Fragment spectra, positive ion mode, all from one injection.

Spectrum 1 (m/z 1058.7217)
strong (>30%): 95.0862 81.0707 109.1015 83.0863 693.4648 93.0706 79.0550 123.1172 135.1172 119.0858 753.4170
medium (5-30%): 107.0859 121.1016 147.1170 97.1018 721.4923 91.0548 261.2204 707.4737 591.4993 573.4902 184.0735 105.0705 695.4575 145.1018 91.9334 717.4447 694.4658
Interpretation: Fragments with one fitting formula: 145.1018 C11H13+, 135.1172 C10H15+, 123.1172 C9H15+, 121.1016 C9H13+, 119.0858 C9H11+, 109.1015 C8H13+, 107.0859 C8H11+, 105.0705 C8H9+, 97.1018 C7H13+, 95.0862 C7H11+, 93.0706 C7H9+, 91.0548 C7H7+, 83.0863 C6H11+, 81.0707 C6H9+, 79.0550 C6H7+. Often a marker: 91.0548 (benzyl or tropylium); isomers are possible. Retention 13.8 min.

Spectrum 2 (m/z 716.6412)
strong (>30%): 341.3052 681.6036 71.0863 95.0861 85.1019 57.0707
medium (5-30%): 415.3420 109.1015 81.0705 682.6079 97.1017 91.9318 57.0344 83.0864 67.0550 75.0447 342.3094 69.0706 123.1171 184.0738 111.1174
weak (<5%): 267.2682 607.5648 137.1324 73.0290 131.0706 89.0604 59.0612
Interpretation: Tentatively CCCCCCCCCCCCCCCCCC(=O)OCC(O)COCC(CO)OC(=O)CCCCCCCCCCCCCCCCC or a related isomer (C42H82O7, [M+NH4]+). (p = 0.53). Retention 14.3 min.
Assigned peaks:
- 57.0344 C3H5O+
- 57.0707 C4H9+
- 67.0550 C5H7+
- 69.0706 C5H9+
- 71.0863 C5H11+
- 75.0447 C3H7O2+
- 81.0705 C6H9+
- 83.0864 C6H11+
- 85.1019 C6H13+
- 95.0861 C7H11+
- 97.1017 C7H13+
- 109.1015 C8H13+
- 111.1174 C8H15+
- 123.1171 C9H15+
- 267.2682 C18H35O+
- 341.3052 C21H41O3+
- 415.3420 C24H47O5+
- 681.6036 C42H81O6+ (H2O + NH3 lost)
Structure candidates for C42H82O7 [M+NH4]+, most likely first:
- 0.09 CCCCCCCCCCCCCCCCCC(=O)OCC(O)COCC(O)COC(=O)CCCCCCCCCCCCCCCCC
- 0.07 CCCCCCCCCCCCCCCCCC(=O)OCC(COCC(O)CO)OC(=O)CCCCCCCCCCCCCCCCC
- 0.05 CCCCCCCCCCCCCCCCCC(=O)OCC(O)COCC(CO)OC(=O)CCCCCCCCCCCCCCCCC
- 0.03 CCCCCCCCCCCCCCCCCC(=O)OC(CO)COCC(CO)OC(=O)CCCCCCCCCCCCCCCCC
- 0.76 none of these

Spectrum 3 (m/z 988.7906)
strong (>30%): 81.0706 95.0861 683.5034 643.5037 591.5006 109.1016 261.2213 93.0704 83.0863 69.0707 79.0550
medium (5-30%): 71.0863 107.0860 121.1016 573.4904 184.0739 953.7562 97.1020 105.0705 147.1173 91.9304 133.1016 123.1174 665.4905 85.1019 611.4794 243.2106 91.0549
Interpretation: Losses from the precursor: H2O + NH3 to 953.7562. Fragments with one fitting formula: 147.1173 C11H15+, 133.1016 C10H13+, 123.1174 C9H15+, 121.1016 C9H13+, 109.1016 C8H13+, 107.0860 C8H11+, 105.0705 C8H9+, 97.1020 C7H13+, 95.0861 C7H11+, 93.0704 C7H9+, 91.0549 C7H7+, 85.1019 C6H13+, 83.0863 C6H11+, 81.0706 C6H9+, 79.0550 C6H7+, 71.0863 C5H11+, 69.0707 C5H9+. Retention 14.0 min.

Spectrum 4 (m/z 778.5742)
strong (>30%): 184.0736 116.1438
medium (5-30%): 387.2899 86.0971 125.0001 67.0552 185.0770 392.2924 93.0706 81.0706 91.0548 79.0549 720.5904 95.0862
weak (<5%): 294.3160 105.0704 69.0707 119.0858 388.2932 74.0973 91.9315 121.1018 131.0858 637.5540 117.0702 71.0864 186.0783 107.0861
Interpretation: Tentative composition C45H81NO7P+. This scan alone may not settle the call. (p = 0.67). Retention 13.6 min.
Assigned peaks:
- 67.0552 C5H7+
- 79.0549 C6H7+
- 81.0706 C6H9+
- 86.0971 C5H12N+
- 91.0548 C7H7+
- 93.0706 C7H9+
- 95.0862 C7H11+
- 105.0704 C8H9+
- 116.1438 C7H18N+
- 125.0001 C2H6O4P+
- 294.3160 C20H40N+
- 387.2899 C25H39O3+
- 392.2924 C20H43NO4P+

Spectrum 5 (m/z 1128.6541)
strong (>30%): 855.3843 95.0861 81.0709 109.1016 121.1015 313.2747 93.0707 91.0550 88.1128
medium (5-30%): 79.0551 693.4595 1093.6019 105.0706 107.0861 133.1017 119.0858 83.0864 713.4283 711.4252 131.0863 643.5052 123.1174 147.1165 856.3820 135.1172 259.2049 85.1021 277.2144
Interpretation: Fragments with one fitting formula: 135.1172 C10H15+, 133.1017 C10H13+, 131.0863 C10H11+, 123.1174 C9H15+, 121.1015 C9H13+, 119.0858 C9H11+, 109.1016 C8H13+, 107.0861 C8H11+, 105.0706 C8H9+, 95.0861 C7H11+, 93.0707 C7H9+, 91.0550 C7H7+, 88.1128 C5H14N+, 85.1021 C6H13+, 83.0864 C6H11+, 81.0709 C6H9+, 79.0551 C6H7+. Often a marker: 91.0550 (benzyl or tropylium); isomers are possible. Retention 14.2 min.

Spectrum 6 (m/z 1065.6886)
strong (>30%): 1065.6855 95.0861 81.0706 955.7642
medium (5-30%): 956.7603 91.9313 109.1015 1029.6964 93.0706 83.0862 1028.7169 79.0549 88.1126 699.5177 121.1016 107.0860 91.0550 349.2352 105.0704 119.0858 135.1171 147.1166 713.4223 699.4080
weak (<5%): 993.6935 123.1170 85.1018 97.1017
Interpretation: Fragments with one fitting formula: 135.1171 C10H15+, 123.1170 C9H15+, 121.1016 C9H13+, 119.0858 C9H11+, 109.1015 C8H13+, 107.0860 C8H11+, 105.0704 C8H9+, 97.1017 C7H13+, 95.0861 C7H11+, 93.0706 C7H9+, 91.0550 C7H7+, 88.1126 C5H14N+, 85.1018 C6H13+, 83.0862 C6H11+, 81.0706 C6H9+, 79.0549 C6H7+. Often a marker: 91.0550 (benzyl or tropylium); isomers are possible. Retention 14.3 min.

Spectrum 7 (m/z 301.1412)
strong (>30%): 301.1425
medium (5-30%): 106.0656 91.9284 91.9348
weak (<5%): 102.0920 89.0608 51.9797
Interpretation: Fragments with one fitting formula: 106.0656 C7H8N+, 89.0608 C4H9O2+. Retention 14.3 min.

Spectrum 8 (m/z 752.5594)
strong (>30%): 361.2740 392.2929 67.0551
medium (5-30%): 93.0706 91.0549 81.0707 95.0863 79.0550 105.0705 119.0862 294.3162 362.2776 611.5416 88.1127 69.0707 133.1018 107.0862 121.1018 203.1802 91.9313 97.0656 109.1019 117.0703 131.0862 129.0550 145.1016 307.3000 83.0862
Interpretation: A weak lead: PE O-38:5, C43H78NO7P, [M+H]+. (p = 0.51). Retention 13.5 min.
Assigned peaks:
- 67.0551 C5H7+
- 69.0707 C5H9+
- 79.0550 C6H7+
- 81.0707 C6H9+
- 83.0862 C6H11+
- 88.1127 C5H14N+
- 91.0549 C7H7+
- 93.0706 C7H9+
- 95.0863 C7H11+
- 97.0656 C6H9O+
- 105.0705 C8H9+
- 107.0862 C8H11+
- 109.1019 C8H13+
- 117.0703 C9H9+
- 119.0862 C9H11+
- 121.1018 C9H13+
- 129.0550 C6H9O3+
- 131.0862 C10H11+
- 133.1018 C10H13+
- 145.1016 C11H13+
- 203.1802 C15H23+
- 294.3162 C20H40N+
- 307.3000 C21H39O+
- 361.2740 C23H37O3+
- 392.2929 C20H43NO4P+
- 611.5416 C41H71O3+

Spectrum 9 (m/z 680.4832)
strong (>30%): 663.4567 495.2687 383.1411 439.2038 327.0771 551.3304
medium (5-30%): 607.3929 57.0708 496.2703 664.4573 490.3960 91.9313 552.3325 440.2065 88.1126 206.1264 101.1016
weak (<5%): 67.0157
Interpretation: Likely Tris(2,4-di-tert-butylphenyl)phosphate, CC(C)(C)c1ccc(OP(=O)(Oc2ccc(C(C)(C)C)cc2C(C)(C)C)Oc2ccc(C(C)(C)C)cc2C(C)(C)C)c(C(C)(C)C)c1 (C42H63O4P, [M+NH4]+). (p = 0.84). Retention 13.8 min.
Assigned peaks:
- 57.0708 C4H9+
- 327.0771 C18H16O4P+
- 383.1411 C22H24O4P+
- 439.2038 C26H32O4P+
- 495.2687 C30H40O4P+
- 551.3304 C34H48O4P+
- 607.3929 C38H56O4P+ (C4H11N lost)
- 663.4567 C42H64O4P+ (NH3 lost)
Structure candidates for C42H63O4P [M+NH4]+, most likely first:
- 0.84 Tris(2,4-di-tert-butylphenyl)phosphate, CC(C)(C)c1ccc(OP(=O)(Oc2ccc(C(C)(C)C)cc2C(C)(C)C)Oc2ccc(C(C)(C)C)cc2C(C)(C)C)c(C(C)(C)C)c1
- 0.16 none of these

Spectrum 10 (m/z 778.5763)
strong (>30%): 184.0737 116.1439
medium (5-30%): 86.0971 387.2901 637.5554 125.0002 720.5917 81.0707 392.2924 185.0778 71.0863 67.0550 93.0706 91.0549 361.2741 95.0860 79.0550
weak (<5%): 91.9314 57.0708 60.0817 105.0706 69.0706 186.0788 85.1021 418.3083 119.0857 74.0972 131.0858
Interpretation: Tentative composition C45H81NO7P+. This scan alone may not settle the call. (p = 0.78). Retention 13.5 min.
Assigned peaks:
- 57.0708 C4H9+
- 60.0817 C3H10N+
- 67.0550 C5H7+
- 71.0863 C5H11+
- 79.0550 C6H7+
- 81.0707 C6H9+
- 86.0971 C5H12N+
- 91.0549 C7H7+
- 93.0706 C7H9+
- 95.0860 C7H11+
- 116.1439 C7H18N+
- 125.0002 C2H6O4P+
- 361.2741 C23H37O3+
- 387.2901 C25H39O3+
- 392.2924 C20H43NO4P+

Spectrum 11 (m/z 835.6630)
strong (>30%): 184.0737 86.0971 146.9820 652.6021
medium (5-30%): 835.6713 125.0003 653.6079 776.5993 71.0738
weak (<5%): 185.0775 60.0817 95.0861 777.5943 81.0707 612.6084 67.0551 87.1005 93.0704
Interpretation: Tentative composition C47H93N2NaO6P+. (p = 0.69). Retention 14.0 min.
Assigned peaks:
- 60.0817 C3H10N+
- 86.0971 C5H12N+
- 776.5993 C44H84NNaO6P+ (C3H9N lost)
- 835.6713 precursor

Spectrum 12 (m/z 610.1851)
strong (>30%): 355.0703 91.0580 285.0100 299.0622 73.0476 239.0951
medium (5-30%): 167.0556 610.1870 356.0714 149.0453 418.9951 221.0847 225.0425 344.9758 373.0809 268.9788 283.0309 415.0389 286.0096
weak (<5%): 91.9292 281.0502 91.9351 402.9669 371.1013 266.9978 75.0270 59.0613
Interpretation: Likely siloxane background ion. (p = 0.95). Retention 13.9 min.

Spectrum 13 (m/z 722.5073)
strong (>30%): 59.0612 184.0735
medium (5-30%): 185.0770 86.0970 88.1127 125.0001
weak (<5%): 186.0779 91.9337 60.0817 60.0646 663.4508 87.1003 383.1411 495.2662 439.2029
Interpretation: Fragments with one fitting formula: 88.1127 C5H14N+, 86.0970 C5H12N+, 59.0612 C2H7N2+. Retention 13.8 min.

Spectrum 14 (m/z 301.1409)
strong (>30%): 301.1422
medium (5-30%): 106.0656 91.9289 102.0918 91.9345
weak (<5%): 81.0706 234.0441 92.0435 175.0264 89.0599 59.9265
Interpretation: Fragments with one fitting formula: 106.0656 C7H8N+, 89.0599 C4H9O2+, 81.0706 C6H9+. Retention 13.8 min.

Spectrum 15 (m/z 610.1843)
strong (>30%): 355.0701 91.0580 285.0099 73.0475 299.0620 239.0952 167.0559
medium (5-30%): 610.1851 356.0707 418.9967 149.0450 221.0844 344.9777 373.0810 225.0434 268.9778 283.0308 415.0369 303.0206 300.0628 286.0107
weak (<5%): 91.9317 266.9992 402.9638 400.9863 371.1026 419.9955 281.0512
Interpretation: Likely siloxane background ion. (p = 0.95). Retention 13.4 min.

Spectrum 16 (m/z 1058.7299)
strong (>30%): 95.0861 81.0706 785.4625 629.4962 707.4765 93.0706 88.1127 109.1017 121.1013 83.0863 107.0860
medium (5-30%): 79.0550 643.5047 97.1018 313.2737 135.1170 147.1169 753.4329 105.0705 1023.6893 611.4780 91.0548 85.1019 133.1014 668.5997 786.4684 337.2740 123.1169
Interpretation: Fragments with one fitting formula: 135.1170 C10H15+, 133.1014 C10H13+, 121.1013 C9H13+, 109.1017 C8H13+, 107.0860 C8H11+, 105.0705 C8H9+, 97.1018 C7H13+, 95.0861 C7H11+, 93.0706 C7H9+, 91.0548 C7H7+, 88.1127 C5H14N+, 85.1019 C6H13+, 83.0863 C6H11+, 81.0706 C6H9+, 79.0550 C6H7+. Often a marker: 91.0548 (benzyl or tropylium); isomers are possible. Retention 14.2 min.

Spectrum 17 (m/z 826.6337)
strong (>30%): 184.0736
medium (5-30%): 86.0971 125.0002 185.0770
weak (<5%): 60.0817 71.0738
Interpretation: Tentative composition C47H89NO8P+. (p = 0.87). Retention 13.7 min.
Assigned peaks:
- 60.0817 C3H10N+
- 86.0971 C5H12N+
- 125.0002 C2H6O4P+

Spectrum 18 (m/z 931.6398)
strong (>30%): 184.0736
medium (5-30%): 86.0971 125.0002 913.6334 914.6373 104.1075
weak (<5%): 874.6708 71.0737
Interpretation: Losses from the precursor: H2O to 913.6334. Fragments with one fitting formula: 104.1075 C5H14NO+, 86.0971 C5H12N+. Retention 13.9 min.

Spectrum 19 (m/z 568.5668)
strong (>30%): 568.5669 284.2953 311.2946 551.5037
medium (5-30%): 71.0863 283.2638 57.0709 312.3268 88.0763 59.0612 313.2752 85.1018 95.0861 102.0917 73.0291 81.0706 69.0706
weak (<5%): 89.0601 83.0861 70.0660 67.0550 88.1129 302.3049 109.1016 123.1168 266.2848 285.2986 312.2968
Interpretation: Tentative composition C36H74NO3+. (p = 0.80). Retention 14.0 min.
Assigned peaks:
- 57.0709 C4H9+
- 67.0550 C5H7+
- 69.0706 C5H9+
- 70.0660 C4H8N+
- 71.0863 C5H11+
- 73.0291 C3H5O2+
- 81.0706 C6H9+
- 83.0861 C6H11+
- 85.1018 C6H13+
- 88.0763 C4H10NO+
- 88.1129 C5H14N+
- 95.0861 C7H11+
- 102.0917 C5H12NO+
- 109.1016 C8H13+
- 123.1168 C9H15+
- 266.2848 C18H36N+
- 283.2638 C18H35O2+
- 284.2953 C18H38NO+
- 302.3049 C18H40NO2+
- 311.2946 C20H39O2+
- 312.3268 C20H42NO+
- 313.2752 C19H37O3+
- 568.5669 precursor
Structure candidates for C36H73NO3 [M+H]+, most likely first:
- 0.07 N-(16,18-dihydroxyoctadecyl)octadecanamide, CCCCCCCCCCCCCCCCCC(=O)NCCCCCCCCCCCCCCCC(O)CCO
- 0.93 none of these

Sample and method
Species: Homo sapiens
MS platform: Q-Exactive
Preparation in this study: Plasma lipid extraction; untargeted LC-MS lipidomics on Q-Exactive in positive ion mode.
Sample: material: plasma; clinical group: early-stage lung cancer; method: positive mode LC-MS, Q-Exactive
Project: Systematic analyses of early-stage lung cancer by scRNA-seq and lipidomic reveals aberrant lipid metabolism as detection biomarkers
